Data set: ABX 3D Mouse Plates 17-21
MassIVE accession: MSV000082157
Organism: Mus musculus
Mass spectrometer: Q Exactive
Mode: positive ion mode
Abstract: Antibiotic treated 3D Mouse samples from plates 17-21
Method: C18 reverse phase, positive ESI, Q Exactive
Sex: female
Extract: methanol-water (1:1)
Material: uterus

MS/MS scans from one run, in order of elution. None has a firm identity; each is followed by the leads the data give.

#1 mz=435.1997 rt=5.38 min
83.902 7
93.979 7
136.052 7 C8H8O2+•
205.084 69 C10H14NaO3+
253.105 44 C11H18NaO5+ loss of C10H14O3
354.198 10
383.267 9
417.190 49 C21H30NaO7+ loss of H2O
435.199 100 precursor
Which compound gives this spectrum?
Tentative composition C21H32NaO8+. (p = 0.78)

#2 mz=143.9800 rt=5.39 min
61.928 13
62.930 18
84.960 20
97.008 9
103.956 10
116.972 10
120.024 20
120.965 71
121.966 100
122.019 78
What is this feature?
Likely inorganic or metal-containing ion. (p = 0.80)

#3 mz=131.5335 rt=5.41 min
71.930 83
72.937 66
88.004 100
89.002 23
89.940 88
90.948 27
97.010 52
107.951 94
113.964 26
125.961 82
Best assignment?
Likely inorganic or metal-containing ion. (p = 0.80)

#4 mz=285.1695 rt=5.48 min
81.034 64 C5H5O+
83.086 46 C6H11+
85.029 51 C4H5O2+
95.049 36 C6H7O+ loss of C9H18O4
116.972 39
193.122 100 C12H17O2+ loss of C3H8O3
211.133 68 C12H19O3+ loss of C3H6O2
233.900 79
261.895 52
285.169 55 precursor
Annotation?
C15H25O5+; most likely C15H24O5 as [M+H]+. No structure assigned. (p = 0.70).
Structure candidates for C15H24O5 [M+H]+, most likely first: O=C(CCCCCCCc1ccco1)OCC(O)CO (in silico): 0.11 | CCC=CCC1C(=O)CCC1CC(=O)OCC(O)CO: 0.10 | none of these: 0.79

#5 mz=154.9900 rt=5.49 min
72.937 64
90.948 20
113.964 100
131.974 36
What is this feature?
Likely inorganic or metal-containing ion. (p = 0.80)

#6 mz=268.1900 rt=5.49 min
55.055 6 C4H7+
83.086 5 C6H11+ loss of C9H15NO3
84.081 5 C5H10N+ loss of C10H16O3
96.045 14 C5H6NO+ loss of C10H20O2
111.081 22 C7H11O+ loss of C8H15NO2
138.092 12 C8H12NO+ loss of C7H14O2
221.906 7
222.185 48 C14H24NO+ loss of CH2O2
245.048 13
268.191 100 precursor
Best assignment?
C15H26NO3+; most likely C15H25NO3 as [M+H]+. No structure assigned. Likely class: Carboxylic acids and derivatives. (p = 0.83)

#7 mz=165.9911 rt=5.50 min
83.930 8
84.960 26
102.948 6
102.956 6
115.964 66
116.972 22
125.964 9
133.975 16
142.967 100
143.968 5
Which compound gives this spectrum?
Likely inorganic or metal-containing ion. (p = 0.80)

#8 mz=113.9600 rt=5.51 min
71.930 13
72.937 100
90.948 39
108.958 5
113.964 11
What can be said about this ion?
Likely inorganic or metal-containing ion. (p = 0.80)

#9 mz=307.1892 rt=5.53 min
71.086 76 C5H11+
93.070 30 C7H9+
95.049 23 C6H7O+
99.081 70 C6H11O+
121.065 31 C8H9O+ loss of C10H18O3
151.112 75 C10H15O+ loss of C8H12O3
220.906 22
275.167 30
275.198 35
307.190 100 precursor
What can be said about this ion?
Tentative composition C18H27O4+. Another ion of the same compound would help confirm this. (p = 0.85)

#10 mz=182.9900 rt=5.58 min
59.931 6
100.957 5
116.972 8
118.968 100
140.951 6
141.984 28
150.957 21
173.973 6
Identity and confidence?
Likely inorganic or metal-containing ion. (p = 0.80)

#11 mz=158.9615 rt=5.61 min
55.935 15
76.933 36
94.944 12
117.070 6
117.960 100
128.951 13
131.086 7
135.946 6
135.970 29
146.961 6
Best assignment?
Likely inorganic or metal-containing ion. (p = 0.80)

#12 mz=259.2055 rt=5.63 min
105.070 27 C8H9+ loss of C10H18O
145.101 29 C11H13+ loss of C7H14O
147.117 24 C11H15+ loss of C7H12O
161.133 33 C12H17+ loss of C6H10O
173.133 20 C13H17+ loss of C5H10O
207.876 40
225.886 35
235.872 22
241.195 37 C18H25+ loss of H2O
259.206 100 precursor
Identity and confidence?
Ion formula C18H27O+; adduct and structure open. (p = 1.00)

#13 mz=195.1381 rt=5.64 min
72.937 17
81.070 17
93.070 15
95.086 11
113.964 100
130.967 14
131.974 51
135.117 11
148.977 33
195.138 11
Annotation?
Ion formula C12H19O2+; adduct and structure open. Much of the strong signal is not assigned to this ion.

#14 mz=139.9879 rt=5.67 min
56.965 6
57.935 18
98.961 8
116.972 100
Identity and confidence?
Likely inorganic or metal-containing ion. This scan alone may not settle the call. (p = 0.78)

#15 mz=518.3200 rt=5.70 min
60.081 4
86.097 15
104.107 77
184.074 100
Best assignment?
Fragments with one fitting formula: 104.107 C5H14NO+, 86.097 C5H12N+.

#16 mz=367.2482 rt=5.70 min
67.055 8 C5H7+
69.070 13 C5H9+
71.086 27 C5H11+
81.070 7 C6H9+
99.081 18 C6H11O+
125.096 7 C8H13O+
275.200 7 C18H27O2+ loss of C3H8O3
293.211 100 C18H29O3+ loss of C3H6O2
294.214 10
367.248 35 precursor
Identity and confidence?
Tentative composition C21H35O5+. (p = 0.85)

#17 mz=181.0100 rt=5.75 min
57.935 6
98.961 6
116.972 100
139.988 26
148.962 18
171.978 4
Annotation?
Likely inorganic or metal-containing ion. (p = 0.80)

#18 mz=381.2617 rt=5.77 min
74.025 2
89.967 2
91.065 2
116.028 2
209.115 10 C10H18NaO3+ loss of C10H20O2
381.261 100 precursor
Identity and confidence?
Tentative composition C20H38NaO5+. (p = 0.64)

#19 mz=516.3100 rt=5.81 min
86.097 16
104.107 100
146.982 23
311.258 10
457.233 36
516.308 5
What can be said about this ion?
Fragments with one fitting formula: 104.107 C5H14NO+, 86.097 C5H12N+.

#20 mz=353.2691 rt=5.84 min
67.055 68 C5H7+
81.070 93 C6H9+
93.070 54 C7H9+
95.086 77 C7H11+
107.085 52 C8H11+
109.101 42 C8H13+
135.117 46 C10H15+
149.133 49 C11H17+
243.211 43 C18H27+ loss of C3H10O4
261.221 100 C18H29O+ loss of C3H8O3
Best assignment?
A weak lead: MG 18:3, C21H36O4, [M+H]+. (p = 0.57)

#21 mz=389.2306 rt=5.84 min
83.049 5 C5H7O+
93.070 2 C7H9+
95.086 3 C7H11+
119.085 3 C9H11+
123.081 4 C8H11O+
135.080 2 C9H11O+
153.089 2 C7H14NaO2+
155.086 2 C12H11+
259.131 22 C14H20NaO3+ loss of C7H14O2
389.230 100 precursor
Identity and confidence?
Tentative composition C21H34NaO5+. (p = 0.67)

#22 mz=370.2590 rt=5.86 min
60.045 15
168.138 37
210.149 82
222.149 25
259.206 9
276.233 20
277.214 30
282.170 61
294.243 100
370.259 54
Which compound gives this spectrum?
Candidate ion formulas, none certain: C20H36NO5+, score 0.81. If C20H36NO5+: main product ions: 294.243 C18H32NO2+, 282.170 C15H24NO4+, 276.233 C18H30NO+, 259.206 C18H27O+, 222.149 C13H20NO2+, 210.149 C12H20NO2+, 168.138 C10H18NO+, 60.045 C2H6NO+.

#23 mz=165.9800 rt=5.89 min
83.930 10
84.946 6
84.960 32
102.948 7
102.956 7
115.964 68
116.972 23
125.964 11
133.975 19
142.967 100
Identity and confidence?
Likely inorganic or metal-containing ion. (p = 0.80)

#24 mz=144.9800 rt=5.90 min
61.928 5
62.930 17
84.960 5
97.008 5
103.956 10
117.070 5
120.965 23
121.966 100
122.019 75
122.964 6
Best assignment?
Likely inorganic or metal-containing ion. (p = 0.80)

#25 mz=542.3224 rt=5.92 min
67.055 8 C5H7+
69.070 7 C5H9+
81.070 8 C6H9+
86.097 35 C5H12N+
95.086 8 C7H11+
146.982 100 C2H5NaO4P+
337.274 23 C21H37O3+
483.248 37 C23H41NaO7P+ loss of C3H9N
542.323 13 precursor
Best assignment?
Probably LPC 18:2, C26H50NO7P, as [M+Na]+. (p = 0.84)

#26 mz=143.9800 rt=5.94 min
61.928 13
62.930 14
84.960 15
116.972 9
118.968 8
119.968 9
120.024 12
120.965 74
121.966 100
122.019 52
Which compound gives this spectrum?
Likely inorganic or metal-containing ion. (p = 0.80)

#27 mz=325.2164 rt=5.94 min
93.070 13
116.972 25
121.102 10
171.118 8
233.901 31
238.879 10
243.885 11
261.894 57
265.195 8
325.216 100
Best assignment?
Tentative composition C22H29O2+. Much of the strong signal is not assigned to this ion.

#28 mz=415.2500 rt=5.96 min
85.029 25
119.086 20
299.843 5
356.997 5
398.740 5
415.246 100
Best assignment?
Fragments with one fitting formula: 119.086 C9H11+, 85.029 C4H5O2+. Candidate ion formulas, none certain: C25H35O5+, score 0.10.

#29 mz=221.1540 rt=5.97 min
81.070 26 C6H9+ loss of C8H12O2
93.070 40 C7H9+ loss of C7H12O2
95.049 46 C6H7O+ loss of C8H14O
107.049 26 C7H7O+ loss of C7H14O
107.086 38 C8H11+ loss of C6H10O2
119.086 27 C9H11+ loss of C5H10O2
138.959 26
156.970 92
161.133 28 C12H17+ loss of C2H4O2
221.154 100 precursor
Identity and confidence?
Ion formula C14H21O2+; adduct and structure open. (p = 1.00)

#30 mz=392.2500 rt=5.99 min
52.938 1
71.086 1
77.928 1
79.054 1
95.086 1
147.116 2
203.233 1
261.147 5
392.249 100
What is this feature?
Fragments with one fitting formula: 95.086 C7H11+, 79.054 C6H7+, 71.086 C5H11+.

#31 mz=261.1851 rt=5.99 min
71.086 40 C5H11+ loss of C12H14O2
79.055 18 C6H7+ loss of C11H18O2
93.070 25 C7H9+ loss of C10H16O2
99.081 34 C6H11O+ loss of C11H14O
145.101 22 C11H13+ loss of C6H12O2
147.080 31 C10H11O+ loss of C7H14O
149.133 17 C11H17+ loss of C6H8O2
163.112 38 C11H15O+ loss of C6H10O
201.164 18 C15H21+ loss of C2H4O2
261.185 100 precursor
Annotation?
A weak lead: FA 17:4;O, C17H26O3, [M+H-H2O]+. (p = 0.64)

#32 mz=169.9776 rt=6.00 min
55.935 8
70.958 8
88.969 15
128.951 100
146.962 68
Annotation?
Likely inorganic or metal-containing ion. (p = 0.80)

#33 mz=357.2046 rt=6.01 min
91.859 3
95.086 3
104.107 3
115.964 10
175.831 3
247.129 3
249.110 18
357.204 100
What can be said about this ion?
Tentative composition C20H30NaO4+. This scan alone may not settle the call.

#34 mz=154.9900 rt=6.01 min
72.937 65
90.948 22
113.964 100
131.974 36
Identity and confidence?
Likely inorganic or metal-containing ion. (p = 0.80)
